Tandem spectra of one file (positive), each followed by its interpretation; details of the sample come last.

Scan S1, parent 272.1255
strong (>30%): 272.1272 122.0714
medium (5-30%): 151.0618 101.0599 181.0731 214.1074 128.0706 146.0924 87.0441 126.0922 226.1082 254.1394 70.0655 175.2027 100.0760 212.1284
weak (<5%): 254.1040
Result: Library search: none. No formula scored well. Low-mass fragments fit 151.0618 C6H7N4O+, 122.0714 C6H8N3+, 101.0599 C5H9O2+. Retention time: 0.4 min.

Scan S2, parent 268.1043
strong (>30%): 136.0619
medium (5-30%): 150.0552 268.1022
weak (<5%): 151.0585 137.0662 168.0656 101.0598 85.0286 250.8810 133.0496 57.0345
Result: [M+H]+ of C10H13N5O4, probably Adenosine, Nc1ncnc2c1ncn2C1OC(CO)C(O)C1O. Retention time: 0.4 min.
Possible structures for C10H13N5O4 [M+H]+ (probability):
  0.76 Adenosine, Nc1ncnc2c1ncn2C1OC(CO)C(O)C1O
  0.24 something else

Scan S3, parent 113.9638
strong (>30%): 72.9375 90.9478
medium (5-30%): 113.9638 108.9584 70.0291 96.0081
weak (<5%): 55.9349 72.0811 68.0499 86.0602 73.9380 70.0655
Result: Probably not a sample metabolite as such: iron adduct ion, FeC2H4NO+. Retention time: 0.4 min.

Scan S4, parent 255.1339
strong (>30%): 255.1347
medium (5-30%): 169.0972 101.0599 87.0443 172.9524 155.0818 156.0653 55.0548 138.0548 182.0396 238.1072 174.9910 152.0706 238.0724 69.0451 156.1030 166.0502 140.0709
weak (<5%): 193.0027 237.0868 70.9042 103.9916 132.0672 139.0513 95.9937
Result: Best ion formula, uncertain: C12H19N2O4+. Retention time: 0.4 min.

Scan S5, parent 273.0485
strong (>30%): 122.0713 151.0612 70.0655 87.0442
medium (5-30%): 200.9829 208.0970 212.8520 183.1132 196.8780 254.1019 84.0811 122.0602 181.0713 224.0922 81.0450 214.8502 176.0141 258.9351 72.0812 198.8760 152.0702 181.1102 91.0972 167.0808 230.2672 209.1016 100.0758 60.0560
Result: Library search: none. No formula scored well. Low-mass fragments fit 151.0612 C6H7N4O+, 122.0713 C6H8N3+, 70.0655 C4H8N+. Commonly read as 70.0655 (proline immonium), though other structures fit. Retention time: 0.3 min.

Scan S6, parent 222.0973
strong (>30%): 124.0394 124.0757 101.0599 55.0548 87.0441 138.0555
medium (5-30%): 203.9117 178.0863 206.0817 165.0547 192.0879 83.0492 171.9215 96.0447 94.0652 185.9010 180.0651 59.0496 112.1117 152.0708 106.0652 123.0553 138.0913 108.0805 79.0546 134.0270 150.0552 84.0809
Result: Best ion formula, uncertain: C8H16NO6+. Retention time: 0.4 min.

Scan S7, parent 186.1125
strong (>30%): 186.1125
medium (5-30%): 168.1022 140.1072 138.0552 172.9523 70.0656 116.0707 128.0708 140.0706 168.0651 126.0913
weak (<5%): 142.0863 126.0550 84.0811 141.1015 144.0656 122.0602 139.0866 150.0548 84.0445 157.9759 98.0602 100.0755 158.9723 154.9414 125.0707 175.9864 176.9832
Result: C9H16NO3+; most likely C9H15NO3 as [M+H]+. No structure assigned. Retention time: 0.3 min.

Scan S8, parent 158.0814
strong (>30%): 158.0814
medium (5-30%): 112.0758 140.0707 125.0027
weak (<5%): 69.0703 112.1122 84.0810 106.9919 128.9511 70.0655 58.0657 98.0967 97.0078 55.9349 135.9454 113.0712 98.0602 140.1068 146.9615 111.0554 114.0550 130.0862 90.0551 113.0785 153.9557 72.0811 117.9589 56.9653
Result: C7H12NO3+; most likely C7H11NO3 as [M+H]+. No structure assigned. Retention time: 0.4 min.

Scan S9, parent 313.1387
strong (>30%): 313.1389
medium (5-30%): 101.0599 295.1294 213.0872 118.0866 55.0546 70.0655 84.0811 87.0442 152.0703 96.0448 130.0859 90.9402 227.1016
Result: Best ion formula, uncertain: C14H21N2O6+. A better scan would help confirm this. Retention time: 0.4 min.
Possible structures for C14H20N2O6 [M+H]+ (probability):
  0.10 CC(C)(C)OC(=O)N1CCCC1C(=O)ON1C(=O)CCC1=O
  0.90 something else

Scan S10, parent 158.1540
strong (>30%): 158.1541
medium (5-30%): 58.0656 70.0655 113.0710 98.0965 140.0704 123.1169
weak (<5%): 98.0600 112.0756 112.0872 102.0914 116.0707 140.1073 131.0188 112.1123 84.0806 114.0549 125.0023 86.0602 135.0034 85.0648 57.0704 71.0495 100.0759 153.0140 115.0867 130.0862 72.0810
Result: [M+H]+ of C9H19NO; best candidate, uncertain: 2,2,6,6-Tetramethyl-4-piperidinol, CC1(C)CC(O)CC(C)(C)N1. Retention time: 0.4 min.
Possible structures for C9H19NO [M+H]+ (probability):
  0.64 2,2,6,6-Tetramethyl-4-piperidinol, CC1(C)CC(O)CC(C)(C)N1
  0.36 something else

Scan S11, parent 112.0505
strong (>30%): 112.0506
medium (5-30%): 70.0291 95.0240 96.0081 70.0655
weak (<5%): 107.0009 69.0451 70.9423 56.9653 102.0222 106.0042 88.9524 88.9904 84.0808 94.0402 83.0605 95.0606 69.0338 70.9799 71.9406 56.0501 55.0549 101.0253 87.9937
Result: The ion is C4H6N3O+. A better scan would help confirm this. Retention time: 0.3 min.

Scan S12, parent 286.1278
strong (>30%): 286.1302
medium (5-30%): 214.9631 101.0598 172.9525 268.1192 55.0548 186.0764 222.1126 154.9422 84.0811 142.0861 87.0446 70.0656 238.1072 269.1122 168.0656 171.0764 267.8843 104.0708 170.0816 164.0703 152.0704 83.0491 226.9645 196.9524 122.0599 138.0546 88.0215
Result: Best ion formula, uncertain: C13H20NO6+. Retention time: 0.3 min.

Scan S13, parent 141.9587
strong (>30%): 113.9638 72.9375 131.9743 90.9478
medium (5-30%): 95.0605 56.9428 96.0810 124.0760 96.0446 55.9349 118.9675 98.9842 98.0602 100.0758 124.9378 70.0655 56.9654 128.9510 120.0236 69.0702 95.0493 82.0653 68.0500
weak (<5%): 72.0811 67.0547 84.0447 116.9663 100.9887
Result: Likely inorganic or metal-containing ion. Retention time: 0.4 min.

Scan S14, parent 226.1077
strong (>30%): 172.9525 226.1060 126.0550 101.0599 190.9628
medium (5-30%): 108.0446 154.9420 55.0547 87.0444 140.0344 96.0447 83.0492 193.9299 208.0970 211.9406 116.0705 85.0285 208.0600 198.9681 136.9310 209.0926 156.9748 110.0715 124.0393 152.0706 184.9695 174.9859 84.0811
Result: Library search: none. No formula scored well. Neutral losses: H2O to 208.0970. Low-mass fragments fit 126.0550 C6H8NO2+, 108.0446 C6H6NO+, 101.0599 C5H9O2+. Retention time: 0.3 min.

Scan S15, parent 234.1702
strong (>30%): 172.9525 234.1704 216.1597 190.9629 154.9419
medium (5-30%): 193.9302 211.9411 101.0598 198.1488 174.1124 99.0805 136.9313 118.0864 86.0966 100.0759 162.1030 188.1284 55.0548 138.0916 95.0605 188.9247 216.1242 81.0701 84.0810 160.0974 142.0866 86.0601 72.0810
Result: C11H24NO4+; most likely C11H23NO4 as [M+H]+. No structure assigned. Retention time: 0.4 min.

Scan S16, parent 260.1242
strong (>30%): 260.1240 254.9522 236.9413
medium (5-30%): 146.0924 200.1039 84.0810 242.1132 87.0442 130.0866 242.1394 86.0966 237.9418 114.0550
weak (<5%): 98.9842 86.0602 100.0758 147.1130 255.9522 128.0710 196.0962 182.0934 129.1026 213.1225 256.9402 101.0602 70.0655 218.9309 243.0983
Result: The ion is C10H18N3O5+. A better scan would help confirm this. Retention time: 0.3 min.

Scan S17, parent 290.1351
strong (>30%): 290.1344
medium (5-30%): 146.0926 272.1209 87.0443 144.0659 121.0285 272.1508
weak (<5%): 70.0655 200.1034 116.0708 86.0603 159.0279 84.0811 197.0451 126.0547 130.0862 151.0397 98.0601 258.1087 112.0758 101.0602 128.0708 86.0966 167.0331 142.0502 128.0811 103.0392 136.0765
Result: Best ion formula, uncertain: C11H20N3O6+. The call may need more than this one scan. Retention time: 0.3 min.

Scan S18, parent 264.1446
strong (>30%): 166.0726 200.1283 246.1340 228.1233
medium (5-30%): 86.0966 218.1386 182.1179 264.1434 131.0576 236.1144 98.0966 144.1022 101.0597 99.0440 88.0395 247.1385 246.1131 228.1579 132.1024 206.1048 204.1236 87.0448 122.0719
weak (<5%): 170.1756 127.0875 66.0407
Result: C11H22NO6+; most likely C11H21NO6 as [M+H]+. No structure assigned. Retention time: 0.4 min.
Possible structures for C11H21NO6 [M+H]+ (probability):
  0.19 CC(C)CC(NCC(=O)C(O)C(O)CO)C(=O)O
  0.06 CC(C)CC(NCC1(O)OCC(O)C1O)C(=O)O (in silico)
  0.75 something else

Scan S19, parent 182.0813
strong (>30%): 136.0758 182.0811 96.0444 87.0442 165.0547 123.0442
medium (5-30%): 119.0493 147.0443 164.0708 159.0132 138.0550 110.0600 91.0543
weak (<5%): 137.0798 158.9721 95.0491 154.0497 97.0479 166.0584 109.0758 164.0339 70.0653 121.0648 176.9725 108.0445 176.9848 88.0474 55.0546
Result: [M+H]+ of C9H11NO3; best candidate, uncertain: Tyrosine, NC(Cc1ccc(O)cc1)C(=O)O. Retention time: 0.4 min.
Possible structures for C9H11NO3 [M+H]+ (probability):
  0.66 Tyrosine, NC(Cc1ccc(O)cc1)C(=O)O
  0.34 something else

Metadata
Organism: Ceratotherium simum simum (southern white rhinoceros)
Instrument: Q Exactive
Study design: Fecal extracts from rhinoceroses were profiled by untargeted LC-MS/MS. Samples come from two sites (a US zoo and a population) and span several collection dates, with blanks, QC and standards included.
Sample: material: feces; latitude and longitude as deposited: 32.88 N, 117.23 W; extract: methanol-water (1:1); setting: zoo; method: C18 reverse phase, positive ESI, Q Exactive; sex: female; health: healthy
Title: SD Zoo - Rhino fecal samples 2019
Accession: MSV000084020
